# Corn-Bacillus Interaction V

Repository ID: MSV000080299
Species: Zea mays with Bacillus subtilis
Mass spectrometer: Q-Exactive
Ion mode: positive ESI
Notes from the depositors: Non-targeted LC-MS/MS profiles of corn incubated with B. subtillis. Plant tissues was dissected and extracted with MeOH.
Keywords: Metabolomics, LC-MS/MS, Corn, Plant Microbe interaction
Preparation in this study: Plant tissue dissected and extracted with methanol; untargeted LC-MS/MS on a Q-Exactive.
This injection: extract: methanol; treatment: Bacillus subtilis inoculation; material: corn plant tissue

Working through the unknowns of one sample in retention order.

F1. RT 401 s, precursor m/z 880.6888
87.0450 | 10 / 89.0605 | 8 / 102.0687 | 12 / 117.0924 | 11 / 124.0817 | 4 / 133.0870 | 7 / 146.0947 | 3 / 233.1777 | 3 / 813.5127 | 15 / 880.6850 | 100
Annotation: By mass alone: 89.0605 C4H9O2+. Commonly read as 89.0605 (polyethylene glycol unit), though other structures fit. Formula: undetermined. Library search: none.

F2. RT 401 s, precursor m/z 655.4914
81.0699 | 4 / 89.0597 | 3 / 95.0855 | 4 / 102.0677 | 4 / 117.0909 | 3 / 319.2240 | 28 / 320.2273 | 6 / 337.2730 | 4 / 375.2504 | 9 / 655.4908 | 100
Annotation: Ion C39H68NaO6+, likely [M+Na]+ of C39H68O6; structure open. This scan alone may not settle the call.
Peaks:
- m/z 655.4908 C39H68NaO6+ (precursor)
- m/z 375.2504 C21H36NaO4+
- m/z 319.2240 C18H32NaO3+
- m/z 117.0909 C6H13O2+
- m/z 95.0855 C7H11+
- m/z 81.0699 C6H9+

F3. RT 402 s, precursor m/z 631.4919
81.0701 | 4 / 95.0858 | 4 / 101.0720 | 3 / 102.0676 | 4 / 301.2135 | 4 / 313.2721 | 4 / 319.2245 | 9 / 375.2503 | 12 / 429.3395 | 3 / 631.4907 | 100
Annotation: Ion formula probably C37H68NaO6+.
Peaks:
- m/z 631.4907 C37H68NaO6+ (precursor)
- m/z 375.2503 C21H36NaO4+
- m/z 319.2245 C18H32NaO3+
- m/z 301.2135 C18H30NaO2+
- m/z 95.0858 C7H11+
- m/z 81.0701 C6H9+

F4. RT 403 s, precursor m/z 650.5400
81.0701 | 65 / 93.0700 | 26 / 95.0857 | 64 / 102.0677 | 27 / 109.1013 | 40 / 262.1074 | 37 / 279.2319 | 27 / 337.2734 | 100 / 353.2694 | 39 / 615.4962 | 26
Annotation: By mass alone: 109.1013 C8H13+, 95.0857 C7H11+, 93.0700 C7H9+, 81.0701 C6H9+. Formula: undetermined. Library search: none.

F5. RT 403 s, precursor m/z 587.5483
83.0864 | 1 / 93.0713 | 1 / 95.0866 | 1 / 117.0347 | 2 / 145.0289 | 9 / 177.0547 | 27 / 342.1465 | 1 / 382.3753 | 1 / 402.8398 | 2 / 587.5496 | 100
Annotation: Ion formula probably C36H72N2NaO2+. This ion alone may not settle the call.

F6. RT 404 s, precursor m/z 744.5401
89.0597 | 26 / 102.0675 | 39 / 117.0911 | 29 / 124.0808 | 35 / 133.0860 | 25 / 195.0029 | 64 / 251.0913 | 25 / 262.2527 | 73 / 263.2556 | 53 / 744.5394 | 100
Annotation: By mass alone: 133.0860 C6H13O3+, 117.0911 C6H13O2+, 89.0597 C4H9O2+. Commonly read as 133.0860 (polyethylene glycol unit), 89.0597 (polyethylene glycol unit), though other structures fit. Formula: undetermined. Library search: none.

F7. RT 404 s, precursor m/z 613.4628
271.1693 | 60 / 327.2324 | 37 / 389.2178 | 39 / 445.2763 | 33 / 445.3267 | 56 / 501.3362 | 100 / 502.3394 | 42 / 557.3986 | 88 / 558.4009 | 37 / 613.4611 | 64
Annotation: Neutral losses: C4H8 to 557.3986. Formula candidates: C42H61O3+ 0.20. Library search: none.

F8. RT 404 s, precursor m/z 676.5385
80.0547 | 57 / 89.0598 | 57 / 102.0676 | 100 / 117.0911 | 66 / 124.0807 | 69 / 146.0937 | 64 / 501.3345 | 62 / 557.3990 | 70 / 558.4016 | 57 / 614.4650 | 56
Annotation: By mass alone: 117.0911 C6H13O2+, 89.0598 C4H9O2+. Commonly read as 89.0598 (polyethylene glycol unit), though other structures fit. Formula: undetermined. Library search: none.

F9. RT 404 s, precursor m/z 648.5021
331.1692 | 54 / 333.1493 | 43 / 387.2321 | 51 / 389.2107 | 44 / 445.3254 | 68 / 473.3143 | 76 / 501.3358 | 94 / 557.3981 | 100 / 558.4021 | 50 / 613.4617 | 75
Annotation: Formula: undetermined. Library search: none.

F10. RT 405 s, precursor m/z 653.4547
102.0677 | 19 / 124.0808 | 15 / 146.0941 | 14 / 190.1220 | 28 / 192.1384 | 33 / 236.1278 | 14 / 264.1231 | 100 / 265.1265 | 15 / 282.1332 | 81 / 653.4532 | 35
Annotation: Formula: undetermined. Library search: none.

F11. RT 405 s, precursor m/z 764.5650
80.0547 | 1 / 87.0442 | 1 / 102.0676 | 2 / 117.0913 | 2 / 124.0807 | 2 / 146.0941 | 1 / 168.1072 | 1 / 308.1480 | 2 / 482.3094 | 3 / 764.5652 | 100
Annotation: Likely the lipid HexCer 36:2;O3 (C42H79NO9, [M+Na]+). This scan alone may not settle the call.
Peaks:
- m/z 764.5652 C42H79NNaO9+ (precursor)
- m/z 146.0941 C8H13NNa+
- m/z 117.0913 C6H13O2+
- m/z 87.0442 C4H7O2+

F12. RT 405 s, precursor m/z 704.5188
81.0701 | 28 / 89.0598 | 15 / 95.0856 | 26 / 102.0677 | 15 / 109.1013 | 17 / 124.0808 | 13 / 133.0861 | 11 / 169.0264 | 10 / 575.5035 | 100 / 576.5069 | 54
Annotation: Ion C38H75NO8P+, likely [M+NH4]+ of C38H71O8P; structure open.
Candidates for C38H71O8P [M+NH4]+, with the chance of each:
- 0.30 CCCCCC=CCC=CCCCCCCCC(=O)OC(COC(=O)CCCCCCCCCCCCCCC)COP(=O)(O)OC
- 0.04 CCCCCC=CCC=CCCCCCCCC(=O)OCC(COP(=O)(O)OC)OC(=O)CCCCCCCCCCCCCCC (in silico)
- 0.66 none of these
Peaks:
- m/z 575.5035 C37H67O4+
- m/z 169.0264 C4H10O5P+
- m/z 109.1013 C8H13+
- m/z 95.0856 C7H11+
- m/z 81.0701 C6H9+

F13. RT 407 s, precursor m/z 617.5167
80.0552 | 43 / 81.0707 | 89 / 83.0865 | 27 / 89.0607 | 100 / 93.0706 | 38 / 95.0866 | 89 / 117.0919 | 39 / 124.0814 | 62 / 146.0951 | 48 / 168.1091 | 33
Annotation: By mass alone: 117.0919 C6H13O2+, 93.0706 C7H9+, 81.0707 C6H9+. Formula: undetermined. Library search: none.

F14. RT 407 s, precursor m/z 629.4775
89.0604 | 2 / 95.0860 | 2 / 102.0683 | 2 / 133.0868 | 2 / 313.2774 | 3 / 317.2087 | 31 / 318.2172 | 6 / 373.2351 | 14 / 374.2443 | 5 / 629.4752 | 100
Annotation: Ion formula probably C37H66NaO6+.
Peaks:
- m/z 629.4752 C37H66NaO6+ (precursor)
- m/z 374.2443 C21H35NaO4+•
- m/z 373.2351 C21H34NaO4+
- m/z 317.2087 C18H30NaO3+
- m/z 95.0860 C7H11+

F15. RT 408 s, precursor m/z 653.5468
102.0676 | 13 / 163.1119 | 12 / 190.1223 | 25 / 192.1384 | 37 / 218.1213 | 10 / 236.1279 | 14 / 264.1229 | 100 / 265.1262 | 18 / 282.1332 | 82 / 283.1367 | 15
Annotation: By mass alone: 163.1119 C11H15O+. Formula: undetermined. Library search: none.
